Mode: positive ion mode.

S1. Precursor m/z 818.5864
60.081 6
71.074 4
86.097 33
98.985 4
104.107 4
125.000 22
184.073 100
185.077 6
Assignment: Tentatively the lipid PC 36:2;O2 (C44H84NO10P, [M+H]+). Confidence 0.68. Observed at 199 s.
Fragment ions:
60.081 C3H10N+
86.097 C5H12N+
125.000 C2H6O4P+
184.073 C5H15NO4P+

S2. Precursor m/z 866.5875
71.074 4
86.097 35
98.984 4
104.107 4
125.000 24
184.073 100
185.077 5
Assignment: Tentatively the lipid PC 40:6;O2 (C48H84NO10P, [M+H]+). Confidence 0.70. Observed at 200 s.
Fragment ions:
86.097 C5H12N+
125.000 C2H6O4P+
184.073 C5H15NO4P+

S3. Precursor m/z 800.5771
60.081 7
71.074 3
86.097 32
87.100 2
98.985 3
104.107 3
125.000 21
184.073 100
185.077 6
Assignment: Ion formula probably C44H83NO9P+. Class: Glycerophospholipids. Confidence 0.88. Observed at 201 s.
Fragment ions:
60.081 C3H10N+
86.097 C5H12N+
125.000 C2H6O4P+
184.073 C5H15NO4P+

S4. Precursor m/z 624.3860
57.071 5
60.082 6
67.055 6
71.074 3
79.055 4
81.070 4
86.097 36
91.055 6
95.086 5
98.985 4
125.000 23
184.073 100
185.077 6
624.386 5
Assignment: Tentatively the lipid PC 22:1;O2 (C30H58NO10P, [M+H]+). Confidence 0.86. Observed at 202 s.
Fragment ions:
57.071 C4H9+
60.082 C3H10N+
67.055 C5H7+
81.070 C6H9+
86.097 C5H12N+
91.055 C7H7+
95.086 C7H11+
125.000 C2H6O4P+
184.073 C5H15NO4P+
624.386 C30H59NO10P+ precursor

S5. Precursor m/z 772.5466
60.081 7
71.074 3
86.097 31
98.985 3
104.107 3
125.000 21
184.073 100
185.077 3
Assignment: Likely the lipid PC 34:3;O (C42H78NO9P, [M+H]+). Confidence 0.87. Observed at 202 s.
Fragment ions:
60.081 C3H10N+
86.097 C5H12N+
125.000 C2H6O4P+
184.073 C5H15NO4P+

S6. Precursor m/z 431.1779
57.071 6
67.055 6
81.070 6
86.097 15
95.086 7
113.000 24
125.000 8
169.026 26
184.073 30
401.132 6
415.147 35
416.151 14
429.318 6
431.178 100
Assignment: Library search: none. Tentative formulas, best first: C20H28N2NaO7+ (score 0.09, explains 84%). Fragments with one fitting formula: 95.086 C7H11+, 86.097 C5H12N+, 81.070 C6H9+, 67.055 C5H7+, 57.071 C4H9+. Observed at 202 s.

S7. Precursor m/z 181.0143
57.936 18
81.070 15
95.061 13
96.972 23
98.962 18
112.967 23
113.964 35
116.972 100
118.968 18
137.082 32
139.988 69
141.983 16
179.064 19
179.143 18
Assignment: Reads as inorganic or metal-containing ion. A better scan would help confirm this. Confidence 0.78. Observed at 202 s.

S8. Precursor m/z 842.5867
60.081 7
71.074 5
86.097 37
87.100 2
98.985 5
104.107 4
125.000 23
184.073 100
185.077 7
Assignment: Tentatively the lipid PC 38:4;O2 (C46H84NO10P, [M+H]+). Confidence 0.69. Observed at 202 s.
Fragment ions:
60.081 C3H10N+
86.097 C5H12N+
98.985 H4O4P+
104.107 C5H14NO+
125.000 C2H6O4P+
184.073 C5H15NO4P+

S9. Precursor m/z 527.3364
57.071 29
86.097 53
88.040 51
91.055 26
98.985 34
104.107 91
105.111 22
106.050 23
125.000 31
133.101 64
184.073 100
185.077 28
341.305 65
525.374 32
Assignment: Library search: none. No confident formula. Fragments with one fitting formula: 133.101 C10H13+, 106.050 C3H8NO3+, 104.107 C5H14NO+, 91.055 C7H7+, 88.040 C3H6NO2+, 86.097 C5H12N+, 57.071 C4H9+. Commonly read as 104.107 (choline), 91.055 (benzyl or tropylium), though other structures fit. Observed at 204 s.

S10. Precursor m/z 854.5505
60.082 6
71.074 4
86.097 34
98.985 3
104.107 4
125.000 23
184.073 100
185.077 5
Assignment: Tentatively the lipid PC 38:6;O3 (C46H80NO11P, [M+H]+). Confidence 0.64. Observed at 204 s.
Fragment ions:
60.082 C3H10N+
86.097 C5H12N+
125.000 C2H6O4P+
184.073 C5H15NO4P+

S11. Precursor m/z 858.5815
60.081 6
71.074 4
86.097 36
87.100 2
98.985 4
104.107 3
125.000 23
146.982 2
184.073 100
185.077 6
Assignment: Ion formula probably C46H85NO11P+. Class: Glycerophospholipids. Confidence 0.80. Observed at 205 s.
Fragment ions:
60.081 C3H10N+
86.097 C5H12N+
125.000 C2H6O4P+
184.073 C5H15NO4P+

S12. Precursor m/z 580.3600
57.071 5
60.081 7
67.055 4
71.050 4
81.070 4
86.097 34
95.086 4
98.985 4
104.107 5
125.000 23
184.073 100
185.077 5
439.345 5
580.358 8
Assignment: Likely formula C28H54NO9P ([M+H]+, ion C28H55NO9P+). Class: Glycerophospholipids. Confidence 0.81. Observed at 205 s.
Fragment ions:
57.071 C4H9+
60.081 C3H10N+
67.055 C5H7+
81.070 C6H9+
86.097 C5H12N+
95.086 C7H11+
98.985 H4O4P+
104.107 C5H14NO+
125.000 C2H6O4P+
184.073 C5H15NO4P+
439.345 C26H47O5+ (loss of C2H8NO4P)
580.358 C28H55NO9P+ precursor

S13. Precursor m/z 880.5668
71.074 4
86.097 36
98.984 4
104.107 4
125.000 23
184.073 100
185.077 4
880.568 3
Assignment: Ion formula probably C46H84NNaO11P+. Class: Glycerophospholipids. Another ion of the same compound would help confirm this. Confidence 0.78. Observed at 205 s.
Fragment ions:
86.097 C5H12N+
880.568 C46H84NNaO11P+ precursor

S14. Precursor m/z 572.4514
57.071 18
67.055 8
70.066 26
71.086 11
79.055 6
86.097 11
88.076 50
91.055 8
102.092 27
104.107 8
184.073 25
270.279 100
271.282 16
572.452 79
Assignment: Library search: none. Tentative formulas, best first: C32H62NO7+ (score 0.83, explains 88%). If C32H62NO7+: peaks explained: 270.279 C17H36NO+, 104.107 C5H14NO+, 102.092 C5H12NO+, 91.055 C7H7+, 88.076 C4H10NO+, 86.097 C5H12N+, 79.055 C6H7+, 71.086 C5H11+, 70.066 C4H8N+, 67.055 C5H7+, 57.071 C4H9+. Observed at 205 s.

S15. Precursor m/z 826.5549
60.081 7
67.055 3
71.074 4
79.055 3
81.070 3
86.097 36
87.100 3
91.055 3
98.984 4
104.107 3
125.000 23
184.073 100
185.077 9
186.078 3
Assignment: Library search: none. No confident formula. Fragments with one fitting formula: 86.097 C5H12N+, 60.081 C3H10N+. Observed at 206 s.

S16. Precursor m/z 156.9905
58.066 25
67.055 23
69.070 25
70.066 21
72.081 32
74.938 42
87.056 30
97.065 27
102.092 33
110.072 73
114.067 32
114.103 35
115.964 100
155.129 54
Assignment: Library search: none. No confident formula. Observed at 206 s.

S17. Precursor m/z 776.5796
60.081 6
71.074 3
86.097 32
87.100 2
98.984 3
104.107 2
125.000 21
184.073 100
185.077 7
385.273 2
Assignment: Likely formula C42H82NO9P ([M+H]+, ion C42H83NO9P+). Class: Glycerophospholipids. Confidence 0.85. Observed at 206 s.
Fragment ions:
60.081 C3H10N+
86.097 C5H12N+
125.000 C2H6O4P+
184.073 C5H15NO4P+

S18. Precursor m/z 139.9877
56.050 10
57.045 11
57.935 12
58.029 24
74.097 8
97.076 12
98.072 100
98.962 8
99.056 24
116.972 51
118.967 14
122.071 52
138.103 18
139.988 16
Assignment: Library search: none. No confident formula. Observed at 206 s.

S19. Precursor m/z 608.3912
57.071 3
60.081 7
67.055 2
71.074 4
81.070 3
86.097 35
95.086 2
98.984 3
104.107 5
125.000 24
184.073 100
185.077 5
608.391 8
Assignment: Tentatively the lipid PC 22:1;O (C30H58NO9P, [M+H]+). Confidence 0.72. Observed at 207 s.
Fragment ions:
60.081 C3H10N+
86.097 C5H12N+
104.107 C5H14NO+
125.000 C2H6O4P+
184.073 C5H15NO4P+
608.391 C30H59NO9P+ precursor

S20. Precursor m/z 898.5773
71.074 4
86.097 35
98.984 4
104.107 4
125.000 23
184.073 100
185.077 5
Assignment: Ion formula probably C48H85NO12P+. Class: Glycerophospholipids. Another ion of the same compound would help confirm this. Confidence 0.73. Observed at 207 s.
Fragment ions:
86.097 C5H12N+
125.000 C2H6O4P+
184.073 C5H15NO4P+

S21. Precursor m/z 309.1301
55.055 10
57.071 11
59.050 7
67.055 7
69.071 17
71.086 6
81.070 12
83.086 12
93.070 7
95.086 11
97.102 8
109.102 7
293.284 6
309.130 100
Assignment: Ion formula probably C14H22NaO6+. Another ion of the same compound would help confirm this. Confidence 0.66. Observed at 208 s.
Fragment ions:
55.055 C4H7+
57.071 C4H9+
59.050 C3H7O+
67.055 C5H7+
69.071 C5H9+
71.086 C5H11+
81.070 C6H9+
83.086 C6H11+
93.070 C7H9+
95.086 C7H11+
97.102 C7H13+
109.102 C8H13+
309.130 C14H22NaO6+ precursor

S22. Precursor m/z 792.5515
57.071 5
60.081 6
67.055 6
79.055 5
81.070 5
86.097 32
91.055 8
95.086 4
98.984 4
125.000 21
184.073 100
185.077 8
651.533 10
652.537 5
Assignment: Ion formula probably C45H79NO8P+. Class: Glycerophospholipids. Confidence 0.85. Observed at 208 s.
Fragment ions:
57.071 C4H9+
60.081 C3H10N+
67.055 C5H7+
79.055 C6H7+
81.070 C6H9+
86.097 C5H12N+
91.055 C7H7+
95.086 C7H11+
98.984 H4O4P+
125.000 C2H6O4P+
184.073 C5H15NO4P+

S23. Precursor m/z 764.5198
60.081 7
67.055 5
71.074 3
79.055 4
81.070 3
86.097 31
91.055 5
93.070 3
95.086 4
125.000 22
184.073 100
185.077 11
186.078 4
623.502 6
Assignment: Ion formula probably C43H75NO8P+. Class: Glycerophospholipids. Confidence 0.76. Observed at 208 s.
Fragment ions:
60.081 C3H10N+
67.055 C5H7+
86.097 C5H12N+
91.055 C7H7+
125.000 C2H6O4P+
184.073 C5H15NO4P+

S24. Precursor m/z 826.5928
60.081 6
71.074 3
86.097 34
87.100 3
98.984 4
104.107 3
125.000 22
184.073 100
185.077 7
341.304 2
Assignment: Likely formula C46H84NO9P ([M+H]+, ion C46H85NO9P+). Class: Glycerophospholipids. Confidence 0.87. Observed at 210 s.
Fragment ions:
60.081 C3H10N+
86.097 C5H12N+
125.000 C2H6O4P+
184.073 C5H15NO4P+

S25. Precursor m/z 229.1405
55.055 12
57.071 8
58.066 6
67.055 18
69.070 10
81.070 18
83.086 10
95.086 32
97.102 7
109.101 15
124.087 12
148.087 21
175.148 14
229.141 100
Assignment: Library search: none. Tentative formulas, best first: C8H17N6O2+ (score 0.21, explains 80%). Fragments with one fitting formula: 148.087 C8H10N3+, 124.087 C6H10N3+, 57.071 C4H9+. Observed at 211 s.

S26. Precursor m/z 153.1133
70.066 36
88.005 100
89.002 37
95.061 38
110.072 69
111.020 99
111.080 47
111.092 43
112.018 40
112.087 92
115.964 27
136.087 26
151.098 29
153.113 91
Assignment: Ion formula probably C7H13N4+. Confidence 0.83. Observed at 211 s.
Fragment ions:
70.066 C4H8N+ (loss of C3H5N3)
95.061 C5H7N2+ (loss of C2H6N2)
110.072 C5H8N3+ (loss of C2H5N)
111.092 C6H11N2+ (loss of CH2N2)
112.087 C5H10N3+ (loss of C2H3N)
136.087 C7H10N3+ (loss of NH3)
153.113 C7H13N4+ precursor

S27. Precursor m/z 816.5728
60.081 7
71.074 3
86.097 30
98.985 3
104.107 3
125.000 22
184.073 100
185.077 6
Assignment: Ion formula probably C44H83NO10P+. Class: Glycerophospholipids. Confidence 0.81. Observed at 215 s.
Fragment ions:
60.081 C3H10N+
86.097 C5H12N+
125.000 C2H6O4P+
184.073 C5H15NO4P+

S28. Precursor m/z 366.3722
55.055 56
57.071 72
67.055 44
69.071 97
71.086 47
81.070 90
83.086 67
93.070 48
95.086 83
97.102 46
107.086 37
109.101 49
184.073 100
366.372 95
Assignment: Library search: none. No confident formula. Fragments with one fitting formula: 109.101 C8H13+, 107.086 C8H11+, 97.102 C7H13+, 95.086 C7H11+, 93.070 C7H9+, 83.086 C6H11+, 81.070 C6H9+, 71.086 C5H11+, 69.071 C5H9+, 67.055 C5H7+, 57.071 C4H9+, 55.055 C4H7+. Observed at 215 s.

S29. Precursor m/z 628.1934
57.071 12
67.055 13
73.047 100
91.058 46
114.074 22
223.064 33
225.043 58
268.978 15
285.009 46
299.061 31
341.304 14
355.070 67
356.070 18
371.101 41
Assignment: Reads as siloxane background ion. Confidence 0.95. Observed at 216 s.

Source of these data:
Sample origin: Mus musculus
Acquired on: Q Exactive
Preparation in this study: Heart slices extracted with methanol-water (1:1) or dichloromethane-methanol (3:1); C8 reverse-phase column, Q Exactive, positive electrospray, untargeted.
Method: C8 column, positive mode, Q Exactive
Extract: methanol-water (1:1)
Latitude and longitude as deposited: 35.19 N, 97.44 W
Material: heart slices
Study: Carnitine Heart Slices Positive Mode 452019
